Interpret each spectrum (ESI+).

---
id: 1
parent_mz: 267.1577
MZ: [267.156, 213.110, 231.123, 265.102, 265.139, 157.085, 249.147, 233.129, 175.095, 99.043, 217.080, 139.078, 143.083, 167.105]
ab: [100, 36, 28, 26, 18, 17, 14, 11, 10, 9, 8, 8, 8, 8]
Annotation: Best ion formula, uncertain: C15H23O4+. This scan alone may not settle the call. Eluted at 2.6 min.

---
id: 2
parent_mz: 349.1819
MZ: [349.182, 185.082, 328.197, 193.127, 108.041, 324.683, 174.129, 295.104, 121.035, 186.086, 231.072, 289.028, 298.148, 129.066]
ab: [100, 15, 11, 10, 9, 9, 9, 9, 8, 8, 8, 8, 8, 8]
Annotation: Composition C14H30NaO8+; not identified further. This ion alone may not settle the call. Eluted at 2.4 min.

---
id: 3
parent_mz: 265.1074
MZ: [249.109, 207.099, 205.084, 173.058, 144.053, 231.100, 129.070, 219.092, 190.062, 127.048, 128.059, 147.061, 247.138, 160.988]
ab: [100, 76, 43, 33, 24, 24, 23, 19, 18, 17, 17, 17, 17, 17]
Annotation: Best ion formula, uncertain: C14H17O5+. This scan alone may not settle the call. Eluted at 2.7 min.

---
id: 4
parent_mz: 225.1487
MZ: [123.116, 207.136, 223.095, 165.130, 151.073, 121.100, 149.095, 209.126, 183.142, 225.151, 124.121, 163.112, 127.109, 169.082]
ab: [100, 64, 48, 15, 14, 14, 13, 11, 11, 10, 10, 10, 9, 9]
label: ["C9H15+ (loss of C4H6O3)", "C13H19O2+ (loss of H2O)", null, null, "C9H11O2+ (loss of C4H10O)", "C9H13+ (loss of C4H8O3)", "C10H13O+ (loss of C3H8O2)", null, null, null, null, "C11H15O+ (loss of C2H6O2)", null, null]
Annotation: Best ion formula, uncertain: C13H21O3+. Eluted at 2.4 min.

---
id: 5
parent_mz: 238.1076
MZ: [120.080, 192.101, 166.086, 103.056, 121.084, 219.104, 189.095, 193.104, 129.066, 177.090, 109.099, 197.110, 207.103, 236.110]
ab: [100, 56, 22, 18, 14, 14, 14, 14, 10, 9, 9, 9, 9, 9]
label: ["C8H10N+ (loss of C4H6O4)", "C11H14NO2+ (loss of CH2O2)", "C9H12NO2+ (loss of C3H4O2)", null, null, null, null, null, null, "C11H13O2+ (loss of CH3NO2)", null, null, null, null]
Annotation: [M+H]+ of C12H15NO4; probably N-lactoyl-phenylalanine, CC(O)C(=O)NC(Cc1ccccc1)C(=O)O or a near isomer. Class: Carboxylic acids and derivatives. Eluted at 2.8 min.
Candidates for C12H15NO4 [M+H]+, with the chance of each: N-lactoyl-phenylalanine, CC(O)C(=O)NC(Cc1ccccc1)C(=O)O (0.43); 2-[(2-methoxyacetyl)amino]-3-phenylpropanoic acid, COCC(=O)NC(Cc1ccccc1)C(=O)O (0.06); 2-(ethoxycarbonylamino)-3-phenylpropanoic acid, CCOC(=O)NC(Cc1ccccc1)C(=O)O (0.04); not listed (0.47)

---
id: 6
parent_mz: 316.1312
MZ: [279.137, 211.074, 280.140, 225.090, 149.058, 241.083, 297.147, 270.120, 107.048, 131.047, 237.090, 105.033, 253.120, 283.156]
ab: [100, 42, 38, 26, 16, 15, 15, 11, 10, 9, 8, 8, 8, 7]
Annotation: Reads as metal adduct ion. Eluted at 2.7 min.

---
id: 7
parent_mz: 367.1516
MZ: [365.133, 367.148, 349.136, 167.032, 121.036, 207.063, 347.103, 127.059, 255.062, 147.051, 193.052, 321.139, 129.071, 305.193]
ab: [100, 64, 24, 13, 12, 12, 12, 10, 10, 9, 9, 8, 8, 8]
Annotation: Best ion formula, uncertain: C20H24NaO5+. This ion alone may not settle the call. Eluted at 2.5 min.

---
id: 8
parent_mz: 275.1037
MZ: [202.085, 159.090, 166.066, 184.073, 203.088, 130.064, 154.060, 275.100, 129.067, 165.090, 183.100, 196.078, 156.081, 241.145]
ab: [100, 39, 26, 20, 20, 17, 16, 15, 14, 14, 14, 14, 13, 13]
label: ["C12H12NO2+ (loss of C2H3NO2)", "C10H11N2+ (loss of C4H4O4)", "C12H8N+ (loss of C2H7NO4)", null, null, "C9H8N+ (loss of C5H7NO4)", null, "precursor", "C10H9+ (loss of C4H6N2O4)", "C10H13O2+ (loss of C4H2N2O2)", null, null, "C11H10N+ (loss of C3H5NO4)", null]
Annotation: C14H15N2O4+; most likely C14H14N2O4 as [M+H]+. No structure assigned. This scan alone may not settle the call. Eluted at 2.4 min.
Candidates for C14H14N2O4 [M+H]+, with the chance of each: CC1(C(=O)O)NC(C(=O)O)Cc2c1[nH]c1ccccc21 (0.12); O=C(O)CC1NC(C(=O)O)Cc2c1[nH]c1ccccc21 (in silico) (0.09); not listed (0.79)

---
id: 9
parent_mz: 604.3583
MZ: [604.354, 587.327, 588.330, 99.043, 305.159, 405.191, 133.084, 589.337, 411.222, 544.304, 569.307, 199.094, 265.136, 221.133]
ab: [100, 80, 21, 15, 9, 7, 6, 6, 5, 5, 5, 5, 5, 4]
label: ["precursor", "C26H51O14+ (loss of NH3)", null, "C5H7O2+", "C14H25O7+", "C15H33O12+ (loss of C11H21NO2)", "C6H13O3+", null, "C18H35O10+ (loss of C8H19NO4)", null, "C26H49O13+ (loss of H2O + NH3)", "C10H15O4+", null, "C17H17+"]
Annotation: Best ion formula, uncertain: C26H54NO14+. This scan alone may not settle the call. Eluted at 2.8 min.

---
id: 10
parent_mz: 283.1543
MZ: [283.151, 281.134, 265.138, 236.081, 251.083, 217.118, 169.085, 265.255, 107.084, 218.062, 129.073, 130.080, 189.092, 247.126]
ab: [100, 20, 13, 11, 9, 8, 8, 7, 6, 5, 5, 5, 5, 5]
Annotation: Best ion formula, uncertain: C15H23O5+. This scan alone may not settle the call. Eluted at 2.5 min.

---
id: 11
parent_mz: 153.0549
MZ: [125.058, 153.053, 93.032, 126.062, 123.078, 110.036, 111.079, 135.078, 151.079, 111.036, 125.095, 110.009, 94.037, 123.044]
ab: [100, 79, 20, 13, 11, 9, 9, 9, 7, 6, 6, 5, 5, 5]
label: ["C7H9O2+ (loss of CO)", "precursor", "C6H5O+ (loss of C2H4O2)", null, null, null, null, null, null, null, null, null, null, "C7H7O2+ (loss of CH2O)"]
Annotation: C8H9O3+; most likely C8H8O3 as [M+H]+. No structure assigned. Eluted at 2.4 min.
Candidates for C8H8O3 [M+H]+, with the chance of each: Vanillin, COc1cc(C=O)ccc1O (0.07); (5-hydroxy-2-methylphenyl) formate, Cc1ccc(O)cc1OC=O (0.05); 3a,7a-dihydro-1,3-benzodioxole-5-carbaldehyde, O=CC1=CC2OCOC2C=C1 (0.04); not listed (0.84)

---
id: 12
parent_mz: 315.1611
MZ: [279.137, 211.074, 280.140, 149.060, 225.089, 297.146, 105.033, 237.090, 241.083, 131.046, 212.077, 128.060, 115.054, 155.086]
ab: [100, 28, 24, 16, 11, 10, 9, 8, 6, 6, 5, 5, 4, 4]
label: ["C19H19O2+ (loss of 2 H2O)", "C14H11O2+ (loss of C5H12O2)", null, "C9H9O2+ (loss of C10H14O2)", "C15H13O2+ (loss of C4H10O2)", "C19H21O3+ (loss of H2O)", "C7H5O+", "C16H13O2+ (loss of C3H10O2)", "C15H13O3+ (loss of C4H10O)", null, null, null, "C9H7+", "C12H11+ (loss of C7H12O4)"]
Annotation: C19H23O4+; most likely C19H22O4 as [M+H]+. No structure assigned. Eluted at 2.7 min.

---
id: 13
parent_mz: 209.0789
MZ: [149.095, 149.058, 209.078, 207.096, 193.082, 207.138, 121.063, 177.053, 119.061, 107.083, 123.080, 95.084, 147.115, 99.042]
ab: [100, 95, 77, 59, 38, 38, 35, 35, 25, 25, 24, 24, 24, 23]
label: [null, "C9H9O2+ (loss of C2H4O2)", "precursor", null, null, null, "C8H9O+ (loss of C3H4O3)", "C10H9O3+ (loss of CH4O)", null, null, "C8H11O+ (loss of C3H2O3)", "C7H11+ (loss of C4H2O4)", null, "C5H7O2+ (loss of C6H6O2)"]
Annotation: Best ion formula, uncertain: C11H13O4+. Eluted at 2.5 min.
Candidates, with the chance of each: Genipin, COC(=O)C1=COC(O)C2C(CO)=CCC12 as [M+H-H2O]+ (0.25); COC(=O)C1=COC2OCC3=CCC1C32 as [M+H]+ (0.04); not listed (0.71)

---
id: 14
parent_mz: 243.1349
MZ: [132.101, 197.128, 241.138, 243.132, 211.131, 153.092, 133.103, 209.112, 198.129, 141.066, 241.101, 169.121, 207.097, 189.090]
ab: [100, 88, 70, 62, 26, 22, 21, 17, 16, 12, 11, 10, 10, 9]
label: ["C6H14NO2+ (loss of C5H5NO2)", "C10H17N2O2+ (loss of CH2O2)", null, "precursor", null, "C9H13O2+ (loss of C2H6N2O2)", null, null, null, "C6H9N2O2+ (loss of C5H10O2)", null, "C10H17O2+ (loss of CH2N2O2)", null, null]
Annotation: C11H19N2O4+; most likely C11H18N2O4 as [M+H]+. No structure assigned. This scan alone may not settle the call. Eluted at 2.4 min.
Candidates for C11H18N2O4 [M+H]+, with the chance of each: Pyroglutamylleucine, CC(C)CC(NC(=O)C1CCC(=O)N1)C(=O)O (0.27); PyroglutamylIsoleucine, CCC(C)C(NC(=O)C1CCC(=O)N1)C(=O)O (0.06); not listed (0.67)

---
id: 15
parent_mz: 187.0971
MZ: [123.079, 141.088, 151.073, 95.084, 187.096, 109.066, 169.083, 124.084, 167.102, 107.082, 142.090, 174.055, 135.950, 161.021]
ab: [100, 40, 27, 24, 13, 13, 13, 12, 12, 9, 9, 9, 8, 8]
label: ["C8H11O+ (loss of CH2O2 + H2O)", "C8H13O2+ (loss of CH2O2)", "C9H11O2+ (loss of 2 H2O)", "C7H11+ (loss of C2H4O4)", "precursor", "C7H9O+ (loss of C2H6O3)", "C9H13O3+ (loss of H2O)", null, null, null, null, null, null, null]
Annotation: C9H15O4+; most likely C9H14O4 as [M+H]+. No structure assigned. This scan alone may not settle the call. Eluted at 2.4 min.

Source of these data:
Source: Homo sapiens
Acquired on: maXis
Sample: material: skin swab
Study: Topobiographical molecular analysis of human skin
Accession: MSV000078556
